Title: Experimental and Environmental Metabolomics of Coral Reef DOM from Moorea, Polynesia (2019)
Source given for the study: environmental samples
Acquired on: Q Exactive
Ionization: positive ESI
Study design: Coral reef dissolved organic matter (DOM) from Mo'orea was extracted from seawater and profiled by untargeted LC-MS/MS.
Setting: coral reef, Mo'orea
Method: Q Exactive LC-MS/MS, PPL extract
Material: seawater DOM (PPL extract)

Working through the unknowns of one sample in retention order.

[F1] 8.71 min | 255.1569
81.0701 | 5 C6H9+ loss of C6H15NaO4
83.0857 | 5 C6H11+ loss of C6H13NaO4
85.0649 | 5 C5H9O+ loss of C7H15NaO3
93.0699 | 6 C7H9+ loss of C5H15NaO4
95.0856 | 8 C7H11+ loss of C5H13NaO4
107.0855 | 13 C8H11+ loss of C4H13NaO4
109.1012 | 11 C8H13+ loss of C4H11NaO4
111.0804 | 5 C7H11O+ loss of C5H13NaO3
113.0597 | 5 C6H9O2+ loss of C6H15NaO2
121.1012 | 6 C9H13+ loss of C3H11NaO4
125.0961 | 5 C8H13O+ loss of C4H11NaO3
135.0804 | 13 C9H11O+ loss of C3H13NaO3
135.1170 | 5 C10H15+ loss of C2H9NaO4
139.0754 | 6 C8H11O2+ loss of C4H13NaO2
149.1327 | 6 C11H17+ loss of CH7NaO4
163.0755 | 8
195.1380 | 31 C12H19O2+ loss of H5NaO2
209.0965 | 7
237.0908 | 4
237.1475 | 5
237.1854 | 6
255.1579 | 100 C12H24NaO4+ precursor
C12H24NaO4+; most likely C12H24O4 as [M+Na]+. No structure assigned.

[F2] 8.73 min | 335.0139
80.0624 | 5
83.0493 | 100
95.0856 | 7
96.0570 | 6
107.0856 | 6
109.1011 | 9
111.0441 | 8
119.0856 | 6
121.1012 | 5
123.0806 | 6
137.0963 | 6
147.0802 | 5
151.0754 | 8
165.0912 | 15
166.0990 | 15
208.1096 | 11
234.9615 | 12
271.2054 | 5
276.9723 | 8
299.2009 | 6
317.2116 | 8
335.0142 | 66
Small ions: 123.0806 C8H11O+, 121.1012 C9H13+, 119.0856 C9H11+, 111.0441 C6H7O2+, 109.1011 C8H13+, 107.0856 C8H11+, 95.0856 C7H11+, 83.0493 C5H7O+. Candidate ion formulas, none certain: C9H13NaO10P+ 0.26. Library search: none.

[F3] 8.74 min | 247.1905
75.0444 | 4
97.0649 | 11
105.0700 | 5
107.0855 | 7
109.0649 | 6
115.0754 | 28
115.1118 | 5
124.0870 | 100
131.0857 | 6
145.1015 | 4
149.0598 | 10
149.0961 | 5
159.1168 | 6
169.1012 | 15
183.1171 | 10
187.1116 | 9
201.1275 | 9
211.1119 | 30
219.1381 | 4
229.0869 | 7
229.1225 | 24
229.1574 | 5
Ion formula probably C13H27O4+. Another ion of the same compound would help confirm this.

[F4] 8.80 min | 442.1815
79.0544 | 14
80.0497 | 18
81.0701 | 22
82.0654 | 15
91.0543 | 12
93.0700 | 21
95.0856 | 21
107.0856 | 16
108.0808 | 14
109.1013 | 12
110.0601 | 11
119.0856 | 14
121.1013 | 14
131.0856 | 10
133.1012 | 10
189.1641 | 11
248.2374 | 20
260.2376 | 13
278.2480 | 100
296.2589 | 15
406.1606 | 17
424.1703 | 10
Mass differences fit H2O to 424.1703, 2 H2O to 406.1606. Small ions: 133.1012 C10H13+, 131.0856 C10H11+, 121.1013 C9H13+, 119.0856 C9H11+, 110.0601 C6H8NO+, 109.1013 C8H13+, 108.0808 C7H10N+, 107.0856 C8H11+, 95.0856 C7H11+, 93.0700 C7H9+, 91.0543 C7H7+, 82.0654 C5H8N+, 81.0701 C6H9+, 80.0497 C5H6N+, 79.0544 C6H7+. No confident formula. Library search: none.

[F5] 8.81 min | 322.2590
95.0490 | 4
95.0855 | 4 C7H11+
107.0857 | 5 C8H11+
109.0646 | 4
109.1012 | 7 C8H13+
113.0597 | 100 C6H9O2+
117.0546 | 17 C5H9O3+
119.0856 | 4 C9H11+
129.0184 | 7
133.1015 | 4 C10H13+ loss of C6H23NO5
145.1012 | 4 C11H13+ loss of C5H23NO5
171.1381 | 15 C10H19O2+ loss of C6H17NO3
185.0813 | 4
199.1692 | 5
241.1589 | 4
245.1543 | 4
259.1711 | 9
269.1542 | 7
287.1645 | 24
287.2005 | 5
305.1388 | 4
305.1754 | 20
C16H36NO5+; most likely C16H32O5 as [M+NH4]+. No structure assigned. A better scan would help confirm this.

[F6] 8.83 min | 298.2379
79.0544 | 22 C6H7+
81.0701 | 34 C6H9+
93.0698 | 18 C7H9+
95.0492 | 42 C6H7O+
95.0856 | 69 C7H11+
105.0700 | 34 C8H9+ loss of C9H23NO3
107.0856 | 34 C8H11+ loss of C9H21NO3
109.1014 | 29 C8H13+ loss of C9H19NO3
119.0857 | 34 C9H11+ loss of C8H21NO3
121.1012 | 18 C9H13+ loss of C8H19NO3
123.0804 | 33 C8H11O+ loss of C9H21NO2
133.1012 | 18 C10H13+ loss of C7H19NO3
137.0961 | 19 C9H13O+ loss of C8H19NO2
154.1227 | 100 C9H16NO+ loss of C8H16O2
172.1333 | 86 C9H18NO2+ loss of C8H14O
235.1699 | 35 C15H23O2+ loss of C2H9NO
245.1535 | 27
263.1286 | 19
263.1645 | 45
263.2001 | 27 C17H27O2+ loss of H2O + NH3
280.2626 | 21
281.1751 | 47
Ion formula probably C17H32NO3+.

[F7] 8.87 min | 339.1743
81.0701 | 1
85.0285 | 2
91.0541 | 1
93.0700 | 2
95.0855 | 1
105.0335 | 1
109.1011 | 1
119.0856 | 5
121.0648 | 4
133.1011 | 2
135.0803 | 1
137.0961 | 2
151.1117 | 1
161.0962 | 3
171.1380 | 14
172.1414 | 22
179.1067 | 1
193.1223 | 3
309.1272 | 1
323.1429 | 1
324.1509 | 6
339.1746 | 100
Small ions: 171.1380 C10H19O2+, 137.0961 C9H13O+, 135.0803 C9H11O+, 133.1011 C10H13+, 121.0648 C8H9O+, 119.0856 C9H11+, 95.0855 C7H11+, 93.0700 C7H9+, 85.0285 C4H5O2+. No confident formula. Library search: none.

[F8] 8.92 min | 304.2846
81.0701 | 5 C6H9+
85.1013 | 10 C6H13+
86.0602 | 6 C4H8NO+
95.0856 | 4 C7H11+
97.0649 | 4 C6H9O+
99.0442 | 5 C5H7O2+
101.0600 | 3 C5H9O2+
107.0856 | 11 C8H11+ loss of C9H27NO3
111.0442 | 4
113.0597 | 7 C6H9O2+ loss of C11H29NO
118.0863 | 4 C5H12NO2+ loss of C12H26O
122.0812 | 70 C4H12NO3+ loss of C13H26
125.0961 | 3 C8H13O+ loss of C9H25NO2
129.0547 | 4
135.0805 | 19
163.0755 | 23
167.1069 | 8
195.1017 | 15
227.1276 | 12
255.1229 | 13
256.2636 | 5 C16H34NO+ loss of CH4O2
304.2854 | 100 C17H38NO3+ precursor
C17H38NO3+; most likely C17H37NO3 as [M+H]+. No structure assigned.
Candidates for C17H37NO3 [M+H]+, with the chance of each: N,N-bis(2-hydroxyethyl)tridecan-1-amine oxide, CCCCCCCCCCCCC[N+]([O-])(CCO)CCO (0.25); other (0.75)

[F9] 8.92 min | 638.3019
87.0441 | 29 C4H7O2+
99.0442 | 1
105.0547 | 5 C4H9O3+
155.0703 | 100 C8H11O3+
173.0809 | 17 C8H13O4+
191.0915 | 8 C8H15O5+
241.1071 | 11 C12H17O5+
259.1176 | 24 C12H19O6+
277.1285 | 6 C12H21O7+
327.1440 | 1
345.1544 | 14 C16H25O8+
363.1650 | 5 C16H27O9+
431.1917 | 4 C20H31O10+
449.2007 | 3
623.3445 | 1
Likely CC(O)CC(=O)OC(C)CC(=O)OC(C)CC(=O)OC(C)CC(=O)OC(C)CC(=O)OC(C)CC(=O)OC(C)CC(=O)O (C28H44O15, [M+NH4]+). Class: Carboxylic acids and derivatives.
Candidates for C28H44O15 [M+NH4]+, with the chance of each: CC(O)CC(=O)OC(C)CC(=O)OC(C)CC(=O)OC(C)CC(=O)OC(C)CC(=O)OC(C)CC(=O)OC(C)CC(=O)O (0.75); other (0.25)

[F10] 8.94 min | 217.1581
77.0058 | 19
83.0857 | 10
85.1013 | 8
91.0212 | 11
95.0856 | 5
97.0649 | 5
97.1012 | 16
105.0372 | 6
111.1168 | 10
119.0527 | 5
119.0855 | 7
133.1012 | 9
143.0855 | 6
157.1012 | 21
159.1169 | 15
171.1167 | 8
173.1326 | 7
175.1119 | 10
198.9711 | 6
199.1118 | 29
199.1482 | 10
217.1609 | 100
Mass differences fit H2O to 199.1482, C3H6 to 175.1119, C2H6O to 171.1167. Small ions: 173.1326 C13H17+, 171.1167 C13H15+, 159.1169 C12H15+, 157.1012 C12H13+, 143.0855 C11H11+, 133.1012 C10H13+, 119.0855 C9H11+, 111.1168 C8H15+, 97.1012 C7H13+, 97.0649 C6H9O+, 95.0856 C7H11+, 85.1013 C6H13+, 83.0857 C6H11+. No confident formula. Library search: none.

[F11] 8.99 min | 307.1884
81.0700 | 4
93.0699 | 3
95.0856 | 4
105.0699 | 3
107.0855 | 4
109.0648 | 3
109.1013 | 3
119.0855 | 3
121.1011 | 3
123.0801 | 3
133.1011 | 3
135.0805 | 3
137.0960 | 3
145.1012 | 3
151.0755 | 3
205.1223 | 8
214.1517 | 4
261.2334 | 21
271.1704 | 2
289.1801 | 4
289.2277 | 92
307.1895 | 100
Ion formula probably C16H28NaO4+.

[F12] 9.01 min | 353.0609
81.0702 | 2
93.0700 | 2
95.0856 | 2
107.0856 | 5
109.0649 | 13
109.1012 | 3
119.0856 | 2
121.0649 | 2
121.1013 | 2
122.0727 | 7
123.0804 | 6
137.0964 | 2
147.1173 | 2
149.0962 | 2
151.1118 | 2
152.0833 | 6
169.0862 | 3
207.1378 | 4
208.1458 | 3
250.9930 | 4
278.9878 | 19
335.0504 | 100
Mass differences fit H2O to 335.0504. Candidate ion formulas, none certain: C10H19NaO10P+ 0.60; C14H13N2O9+ 0.25. If right, neutral C10H19O10P, [M+Na]+. Under C10H19NaO10P+: fragment formulas: 335.0504 C10H17NaO9P+, 278.9878 C6H9NaO9P+, 250.9930 C5H9NaO8P+, 123.0804 C8H11O+, 109.0649 C7H9O+, 107.0856 C8H11+. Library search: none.

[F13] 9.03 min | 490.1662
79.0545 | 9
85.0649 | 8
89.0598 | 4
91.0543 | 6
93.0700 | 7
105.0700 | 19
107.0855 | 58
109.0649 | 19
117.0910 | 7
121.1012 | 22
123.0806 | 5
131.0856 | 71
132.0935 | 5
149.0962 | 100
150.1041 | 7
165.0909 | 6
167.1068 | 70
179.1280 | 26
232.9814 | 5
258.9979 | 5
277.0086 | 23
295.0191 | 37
Small ions: 167.1068 C10H15O2+, 149.0962 C10H13O+, 131.0856 C10H11+, 123.0806 C8H11O+, 121.1012 C9H13+, 117.0910 C6H13O2+, 109.0649 C7H9O+, 107.0855 C8H11+, 105.0700 C8H9+, 93.0700 C7H9+, 91.0543 C7H7+, 85.0649 C5H9O+, 79.0545 C6H7+. No confident formula. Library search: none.

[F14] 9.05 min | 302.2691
81.0701 | 3
84.0445 | 2
85.0649 | 2
85.1013 | 6 C6H13+
93.0700 | 2
95.0492 | 15 C6H7O+
95.0855 | 3
102.0550 | 100 C4H8NO2+
107.0856 | 2
109.1013 | 2
116.0706 | 12 C5H10NO2+ loss of C12H26O
119.0855 | 2
120.0656 | 11 C4H10NO3+ loss of C13H26
121.1013 | 4 C9H13+ loss of C8H23NO3
127.0754 | 24 C7H11O2+ loss of C10H25NO
165.1275 | 2
167.1068 | 2
203.1797 | 3
221.1538 | 5
253.1800 | 3
267.1956 | 4
302.2691 | 71 C17H36NO3+ precursor
Likely CCCCCCCCCCCCCNC(C(=O)O)C(C)O or a close isomer (C17H35NO3, [M+H]+).
Candidates for C17H35NO3 [M+H]+, with the chance of each: CCCCCCCCCCCCCNC(C(=O)O)C(C)O (0.22); other (0.78)

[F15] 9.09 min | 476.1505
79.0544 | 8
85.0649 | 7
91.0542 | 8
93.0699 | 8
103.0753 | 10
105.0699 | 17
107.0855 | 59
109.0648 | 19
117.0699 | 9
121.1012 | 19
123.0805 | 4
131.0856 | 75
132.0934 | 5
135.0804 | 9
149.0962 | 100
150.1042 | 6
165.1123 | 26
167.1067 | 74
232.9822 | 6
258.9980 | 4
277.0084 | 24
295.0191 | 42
Small ions: 167.1067 C10H15O2+, 165.1123 C7H17O4+, 149.0962 C10H13O+, 135.0804 C9H11O+, 131.0856 C10H11+, 121.1012 C9H13+, 117.0699 C9H9+, 109.0648 C7H9O+, 107.0855 C8H11+, 105.0699 C8H9+, 103.0753 C5H11O2+, 93.0699 C7H9+, 91.0542 C7H7+, 85.0649 C5H9O+, 79.0544 C6H7+. No confident formula. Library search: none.
